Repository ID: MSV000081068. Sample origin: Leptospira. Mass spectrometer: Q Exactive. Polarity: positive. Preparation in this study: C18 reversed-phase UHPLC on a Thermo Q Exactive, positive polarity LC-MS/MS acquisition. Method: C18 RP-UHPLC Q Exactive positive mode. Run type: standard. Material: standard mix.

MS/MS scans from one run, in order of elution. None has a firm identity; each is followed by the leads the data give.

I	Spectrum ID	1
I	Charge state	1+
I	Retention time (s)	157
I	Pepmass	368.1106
59.0608 <4> | 350.1003 <53> = C18H17NNaO5+ (loss of H2O) | 351.1034 <8> | 368.1108 <100> = C18H19NNaO6+ precursor
Annotation: C18H19NNaO6+; most likely C18H19NO6 as [M+Na]+. No structure assigned. This ion alone may not settle the call. (p = 0.89)

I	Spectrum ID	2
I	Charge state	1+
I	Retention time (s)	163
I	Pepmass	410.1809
178.0862 <43> = C10H12NO2+ | 204.1019 <36> = C12H14NO2+ | 228.1018 <25> = C14H14NO2+ | 237.1359 <15> = C13H19NO3+• | 256.0966 <24>
272.0913 <21> | 300.0862 <46> | 304.1173 <26> = C16H18NO5+ | 318.1336 <18> = C17H20NO5+ (loss of C3H8O3) | 332.1126 <30> = C17H18NO6+ (loss of C3H10O2)
346.1286 <28> = C18H20NO6+ (loss of C2H8O2) | 350.1599 <100> = C18H24NO6+ (loss of C2H4O2) | 378.1547 <40> = C19H24NO7+ (loss of CH4O) | 382.1860 <50> = C19H28NO7+ (loss of CO)
Annotation: C20H28NO8+; most likely C20H27NO8 as [M+H]+. No structure assigned. (p = 0.85)

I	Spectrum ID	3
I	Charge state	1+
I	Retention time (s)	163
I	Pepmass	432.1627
160.1122 <6> = C11H14N+ | 188.1071 <11> = C12H14NO+ | 204.1020 <37> = C12H14NO2+ | 218.1179 <6> = C13H16NO2+ | 222.1126 <17> = C12H16NO3+
236.1283 <15> = C13H18NO3+ | 249.0368 <6> = C10H10NaO6+ | 309.0961 <8> | 327.1072 <7> = C15H19O8+ | 338.1357 <8> = C18H21NNaO4+ (loss of C2H6O4)
354.1310 <7> = C18H21NNaO5+ (loss of C2H6O3) | 400.1368 <100> = C19H23NNaO7+ (loss of CH4O) | 401.1400 <17> | 432.1631 <24> = C20H27NNaO8+ precursor
Annotation: C20H27NNaO8+; most likely C20H27NO8 as [M+Na]+. No structure assigned. This ion alone may not settle the call. (p = 0.79)

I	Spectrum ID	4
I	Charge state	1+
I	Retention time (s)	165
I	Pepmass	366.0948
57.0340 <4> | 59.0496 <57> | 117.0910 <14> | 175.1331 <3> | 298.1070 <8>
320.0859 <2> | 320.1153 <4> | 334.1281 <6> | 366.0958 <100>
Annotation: Small ions: 59.0496 C3H7O+, 57.0340 C3H5O+. Formula candidates: C12H20N3O8S+ (score 0.11, explains 72%).

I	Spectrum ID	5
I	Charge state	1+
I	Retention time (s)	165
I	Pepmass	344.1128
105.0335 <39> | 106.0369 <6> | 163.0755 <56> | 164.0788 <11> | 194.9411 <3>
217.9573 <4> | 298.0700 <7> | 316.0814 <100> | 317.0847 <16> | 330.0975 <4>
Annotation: Losses from the precursor: C2H4 to 316.0814. Formula candidates: C18H18NO6+ (score 0.88, explains 65%). If right, neutral C18H17NO6, [M+H]+. If C18H18NO6+: fragments: 330.0975 C17H16NO6+, 316.0814 C16H14NO6+, 298.0700 C16H12NO5+, 163.0755 C10H11O2+, 105.0335 C7H5O+.

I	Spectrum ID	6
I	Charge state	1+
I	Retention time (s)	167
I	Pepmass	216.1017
116.0017 <1> | 133.9280 <2> | 134.8866 <2> | 151.9378 <5> | 151.9786 <4>
155.0705 <2> | 169.9891 <3> | 172.1116 <2> = C12H14N+ (loss of CO2) | 173.0812 <2> | 188.1071 <25> = C12H14NO+ (loss of CO)
189.1107 <2> | 216.1022 <100> = C13H14NO2+ precursor
Annotation: Best ion formula, uncertain: C13H14NO2+. (p = 0.53)

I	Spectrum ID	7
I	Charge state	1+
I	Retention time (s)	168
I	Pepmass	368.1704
59.0497 <30> = C3H7O+ | 101.0601 <21> = C5H9O2+ | 162.0916 <8> = C10H12NO+ | 222.1132 <30> = C12H16NO3+ | 258.0759 <9>
262.1054 <6> | 290.1015 <100> = C15H16NO5+ (loss of C3H10O2) | 291.1068 <7> | 304.1163 <33> | 322.1283 <97> = C16H20NO6+ (loss of C2H6O)
323.1332 <9> | 336.1436 <94> = C17H22NO6+ (loss of CH4O) | 337.1490 <8> | 368.1707 <58> = C18H26NO7+ precursor
Annotation: C18H26NO7+; most likely C18H25NO7 as [M+H]+. No structure assigned. (p = 0.75)

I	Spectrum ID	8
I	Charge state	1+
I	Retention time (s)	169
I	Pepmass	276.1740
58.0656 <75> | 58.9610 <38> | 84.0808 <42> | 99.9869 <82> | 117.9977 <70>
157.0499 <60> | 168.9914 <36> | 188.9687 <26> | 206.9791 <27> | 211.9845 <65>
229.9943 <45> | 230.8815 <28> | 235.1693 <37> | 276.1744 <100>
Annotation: Best ion formula, uncertain: C20H22N+. Much of the strong signal is not assigned to this ion.

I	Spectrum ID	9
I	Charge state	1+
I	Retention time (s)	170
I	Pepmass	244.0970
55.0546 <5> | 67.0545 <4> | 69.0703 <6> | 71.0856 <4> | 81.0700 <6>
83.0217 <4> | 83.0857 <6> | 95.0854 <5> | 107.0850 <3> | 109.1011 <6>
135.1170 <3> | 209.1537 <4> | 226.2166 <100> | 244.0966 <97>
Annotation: Best ion formula, uncertain: C14H14NO3+. May be an in-source fragment.

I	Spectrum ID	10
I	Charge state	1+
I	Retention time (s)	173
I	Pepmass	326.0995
58.0656 <6> = C3H8N+ | 95.0159 <1> | 98.9839 <2> | 238.0838 <2> = C13H13NNaO2+ (loss of C3H4O3) | 250.0838 <15> = C14H13NNaO2+ (loss of C2H4O3)
251.0891 <3> | 258.1119 <2> = C15H16NO3+ (loss of CHNaO2) | 266.0783 <8> = C14H13NNaO3+ (loss of C2H4O2) | 267.0840 <2> | 268.0940 <4> = C14H15NNaO3+ (loss of C2H2O2)
282.1095 <17> = C15H17NNaO3+ (loss of CO2) | 283.1135 <2> | 294.0733 <4> = C15H13NNaO4+ (loss of CH4O) | 326.0996 <100> = C16H17NNaO5+ precursor
Annotation: C16H17NNaO5+; most likely C16H17NO5 as [M+Na]+. No structure assigned. (p = 0.77)

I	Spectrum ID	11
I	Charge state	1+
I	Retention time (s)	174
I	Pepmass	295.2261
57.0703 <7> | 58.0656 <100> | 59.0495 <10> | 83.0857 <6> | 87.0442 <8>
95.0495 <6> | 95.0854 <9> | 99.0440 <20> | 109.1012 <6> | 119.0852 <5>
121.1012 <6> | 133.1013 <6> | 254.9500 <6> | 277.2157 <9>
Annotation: Best ion formula, uncertain: C18H31O3+. Much of the strong signal is not assigned to this ion.

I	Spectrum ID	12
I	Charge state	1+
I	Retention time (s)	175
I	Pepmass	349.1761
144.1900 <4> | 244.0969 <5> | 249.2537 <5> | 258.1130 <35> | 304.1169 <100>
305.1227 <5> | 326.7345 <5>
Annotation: Losses from the precursor: C3H9NO2 to 258.1130. Formula candidates: C18H25N2O5+ (score 0.17, explains 68%).

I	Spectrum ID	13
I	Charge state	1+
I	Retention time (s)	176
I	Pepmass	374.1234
74.0967 <5> = C4H12N+ | 82.9451 <4> | 163.0763 <6> = C10H11O2+ | 268.0593 <4> | 286.0703 <23> = C15H12NO5+ (loss of C4H8O2)
300.0863 <38> = C16H14NO5+ (loss of C3H6O2) | 301.0885 <6> | 314.0651 <64> = C16H12NO6+ (loss of C3H8O) | 314.1022 <41> = C17H16NO5+ (loss of C2H4O2) | 315.0677 <9>
315.1028 <6> | 318.0973 <18> = C16H16NO6+ (loss of C3H4O) | 346.0922 <100> = C17H16NO7+ (loss of C2H4) | 347.0950 <23>
Annotation: Best ion formula, uncertain: C19H20NO7+. (p = 0.82)

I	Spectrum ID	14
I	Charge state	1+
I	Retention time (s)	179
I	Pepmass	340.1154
224.1047 <3> = C13H15NNaO+ | 250.0836 <3> = C14H13NNaO2+ (loss of C3H6O3) | 252.1361 <2> | 278.1151 <3> = C16H17NNaO2+ (loss of CH2O3) | 296.1251 <64> = C16H19NNaO3+ (loss of CO2)
297.1290 <10> | 314.1353 <8> | 340.1157 <100> = C17H19NNaO5+ precursor
Annotation: C17H19NNaO5+; most likely C17H19NO5 as [M+Na]+. No structure assigned. This ion alone may not settle the call. (p = 0.82)

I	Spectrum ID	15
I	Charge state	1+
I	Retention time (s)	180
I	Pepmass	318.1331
200.1069 <6> = C13H14NO+ | 228.1023 <8> = C14H14NO2+ (loss of C3H6O3) | 272.0915 <45> = C15H14NO4+ (loss of C2H6O) | 273.0947 <6> | 278.1901 <8>
290.1020 <100> = C15H16NO5+ (loss of C2H4) | 291.1052 <14>
Annotation: C17H20NO5+; most likely C17H19NO5 as [M+H]+. No structure assigned. (p = 0.87)

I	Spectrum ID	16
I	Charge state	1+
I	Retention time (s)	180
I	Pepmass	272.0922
69.0701 <5> = C5H9+ | 81.0702 <7> = C6H9+ | 95.0857 <9> | 156.0112 <9> | 172.0763 <5> = C11H10NO+
172.1123 <23> = C12H14N+ (loss of C3O4) | 188.1074 <18> = C12H14NO+ (loss of C3O3) | 200.1068 <63> = C13H14NO+ (loss of C2O3) | 201.1115 <8> | 216.1019 <8> = C13H14NO2+ (loss of C2O2)
228.1017 <57> = C14H14NO2+ (loss of CO2) | 244.0963 <27> = C14H14NO3+ (loss of CO) | 254.2488 <17> | 272.0916 <100> = C15H14NO4+ precursor
Annotation: Best ion formula, uncertain: C15H14NO4+. (p = 0.77)

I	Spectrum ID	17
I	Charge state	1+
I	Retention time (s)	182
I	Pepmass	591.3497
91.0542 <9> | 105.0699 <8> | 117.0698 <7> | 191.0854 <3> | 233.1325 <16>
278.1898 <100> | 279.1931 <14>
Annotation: Small ions: 117.0698 C9H9+, 105.0699 C8H9+, 91.0542 C7H7+.

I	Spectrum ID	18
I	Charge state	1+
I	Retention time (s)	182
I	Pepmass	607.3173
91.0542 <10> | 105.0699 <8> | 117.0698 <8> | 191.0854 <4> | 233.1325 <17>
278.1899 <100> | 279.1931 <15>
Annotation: Small ions: 117.0698 C9H9+, 105.0699 C8H9+, 91.0542 C7H7+.

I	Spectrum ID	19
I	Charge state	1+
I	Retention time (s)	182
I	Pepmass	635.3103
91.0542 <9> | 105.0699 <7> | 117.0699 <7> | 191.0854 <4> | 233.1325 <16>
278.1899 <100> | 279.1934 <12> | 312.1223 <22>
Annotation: Small ions: 117.0699 C9H9+, 105.0699 C8H9+, 91.0542 C7H7+.

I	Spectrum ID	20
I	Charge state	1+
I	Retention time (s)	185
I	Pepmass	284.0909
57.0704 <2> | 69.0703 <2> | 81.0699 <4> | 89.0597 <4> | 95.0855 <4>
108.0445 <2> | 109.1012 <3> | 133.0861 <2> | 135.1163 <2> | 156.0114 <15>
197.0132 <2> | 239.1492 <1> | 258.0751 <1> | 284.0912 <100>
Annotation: Small ions: 133.0861 C6H13O3+, 109.1012 C8H13+, 108.0445 C6H6NO+, 95.0855 C7H11+, 89.0597 C4H9O2+, 81.0699 C6H9+, 69.0703 C5H9+, 57.0704 C4H9+. Commonly read as 89.0597 (polyethylene glycol unit), though other structures fit. Formula candidates: C8H18N3O6S+ (score 0.23, explains 81%).

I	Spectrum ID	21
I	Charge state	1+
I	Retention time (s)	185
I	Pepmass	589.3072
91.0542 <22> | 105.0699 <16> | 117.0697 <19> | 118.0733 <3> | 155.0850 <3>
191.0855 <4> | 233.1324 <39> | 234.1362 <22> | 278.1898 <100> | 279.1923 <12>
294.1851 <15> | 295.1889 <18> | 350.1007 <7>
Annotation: Small ions: 117.0697 C9H9+, 105.0699 C8H9+, 91.0542 C7H7+. Commonly read as 91.0542 (benzyl or tropylium), though other structures fit.

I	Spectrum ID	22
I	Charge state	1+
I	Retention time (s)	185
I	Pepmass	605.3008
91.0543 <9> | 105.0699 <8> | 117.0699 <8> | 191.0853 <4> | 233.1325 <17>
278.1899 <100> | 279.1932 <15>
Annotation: Small ions: 117.0699 C9H9+, 105.0699 C8H9+, 91.0543 C7H7+.

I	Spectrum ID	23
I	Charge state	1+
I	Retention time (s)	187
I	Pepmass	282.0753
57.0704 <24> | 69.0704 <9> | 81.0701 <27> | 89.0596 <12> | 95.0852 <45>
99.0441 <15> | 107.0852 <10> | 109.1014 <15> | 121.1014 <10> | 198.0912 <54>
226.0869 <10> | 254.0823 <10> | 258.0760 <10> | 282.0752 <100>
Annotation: Formula candidates: C16H12NO4+ (score 0.79, explains 79%). If right, neutral C16H11NO4, [M+H]+. If C16H12NO4+: main product ions: 254.0823 C15H12NO3+, 226.0869 C14H12NO2+, 198.0912 C13H12NO+.

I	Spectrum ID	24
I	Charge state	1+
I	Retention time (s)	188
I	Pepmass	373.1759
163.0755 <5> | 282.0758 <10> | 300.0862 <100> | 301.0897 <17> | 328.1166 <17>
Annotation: Formula candidates: C20H25N2O5+ (score 0.37, explains 64%).

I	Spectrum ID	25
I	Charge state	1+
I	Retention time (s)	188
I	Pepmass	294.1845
58.0656 <14> = C3H8N+ dimethyliminium | 91.0542 <59> = C7H7+ benzyl/tropylium | 92.0576 <5> | 101.0596 <4> | 105.0699 <45> = C8H9+
117.0699 <41> = C9H9+ | 155.0857 <12> = C12H11+ | 178.0774 <4> | 191.0856 <20> = C15H11+ | 205.1014 <8> = C16H13+ from *C=C1c2ccccc2CCc2ccccc21
218.1088 <8> | 233.1325 <100> = C18H17+ from *CCC=C1c2ccccc2CCc2ccccc21 | 234.1359 <20> | 294.1848 <30> = C20H24NO+ precursor
Annotation: Likely Amitriptylinoxide, C[N+](C)([O-])CCC=C1c2ccccc2CCc2ccccc21 (C20H23NO, [M+H]+). (p = 0.83).
Ranked candidates for C20H23NO [M+H]+: Amitriptylinoxide, C[N+](C)([O-])CCC=C1c2ccccc2CCc2ccccc21: 83%; something else: 17%

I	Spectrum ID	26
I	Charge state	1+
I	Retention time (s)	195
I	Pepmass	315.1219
105.0335 <17> = C7H5O+ | 149.0598 <100> = C9H9O2+ | 150.0632 <9> | 158.1541 <20>
Annotation: Likely Diethylene glycol dibenzoate, O=C(OCCOCCOC(=O)c1ccccc1)c1ccccc1 or a close isomer (C18H18O5, [M+H]+). (p = 0.88).
Ranked candidates for C18H18O5 [M+H]+: Diethylene glycol dibenzoate, O=C(OCCOCCOC(=O)c1ccccc1)c1ccccc1: 42%; something else: 58%

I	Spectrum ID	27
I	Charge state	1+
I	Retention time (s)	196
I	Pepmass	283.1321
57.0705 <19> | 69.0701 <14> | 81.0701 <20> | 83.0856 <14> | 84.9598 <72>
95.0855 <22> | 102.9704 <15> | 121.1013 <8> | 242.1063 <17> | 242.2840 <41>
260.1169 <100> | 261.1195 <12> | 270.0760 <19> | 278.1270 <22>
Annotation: Small ions: 121.1013 C9H13+, 95.0855 C7H11+, 83.0856 C6H11+, 81.0701 C6H9+, 69.0701 C5H9+, 57.0705 C4H9+.

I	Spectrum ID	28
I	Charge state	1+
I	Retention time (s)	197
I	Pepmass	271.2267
57.0703 <27> = C4H9+ | 67.0547 <25> = C5H7+ | 69.0703 <81> = C5H9+ | 81.0700 <94> = C6H9+ | 83.0857 <29> = C6H11+
84.9598 <25> | 95.0856 <79> = C7H11+ | 97.1012 <88> = C7H13+ | 109.1010 <57> = C8H13+ | 111.1168 <26> = C8H15+
156.0113 <100> | 217.1941 <39> = C16H25+ (loss of 3 H2O) | 235.2072 <41> | 254.2478 <51>
Annotation: Ion formula C16H31O3+; adduct and structure open. (p = 0.98)

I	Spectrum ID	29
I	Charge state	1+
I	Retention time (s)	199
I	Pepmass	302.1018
74.0967 <9> | 204.1746 <3> | 256.0601 <36> = C14H10NO4+ (loss of C2H6O) | 257.0629 <4> | 274.0706 <100> = C14H12NO5+ (loss of C2H4)
275.0742 <15>
Annotation: Best ion formula, uncertain: C16H16NO5+. (p = 0.82).
Ranked candidates for C16H15NO5 [M+H]+: CCOC(=O)c1cn2c(cc1=O)-c1cc(O)c(O)cc1CC2: 7%; CCOC(=O)c1cn2c3c(cc(OC)cc3c1=O)C(=O)CC2: 7%; something else: 86%
